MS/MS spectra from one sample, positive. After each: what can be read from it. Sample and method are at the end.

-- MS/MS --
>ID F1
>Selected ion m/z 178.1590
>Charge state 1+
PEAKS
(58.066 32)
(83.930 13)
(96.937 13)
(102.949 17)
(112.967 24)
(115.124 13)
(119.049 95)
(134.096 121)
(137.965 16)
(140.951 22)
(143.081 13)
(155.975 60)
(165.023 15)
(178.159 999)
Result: Tentative composition C12H20N+. tR 466 s.

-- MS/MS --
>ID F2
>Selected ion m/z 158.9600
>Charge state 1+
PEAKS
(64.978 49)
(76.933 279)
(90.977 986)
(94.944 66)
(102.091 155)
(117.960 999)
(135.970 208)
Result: Likely inorganic or metal-containing ion. Estimated probability 0.80. tR 466 s.

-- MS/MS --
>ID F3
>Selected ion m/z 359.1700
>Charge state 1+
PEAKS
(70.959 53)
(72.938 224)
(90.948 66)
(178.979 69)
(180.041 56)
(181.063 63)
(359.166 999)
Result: Likely iron adduct ion: FeC17H35O2S+. A better scan would help confirm this. Estimated probability 0.80. tR 467 s.

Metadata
Source: Rattus norvegicus
Acquired on: Q Exactive
Setting: site NY
Method: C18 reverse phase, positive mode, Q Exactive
Material: cecum
Extract: 50% MeOH
Dataset: CMI - SEED - Cecum Metabolomics
MassIVE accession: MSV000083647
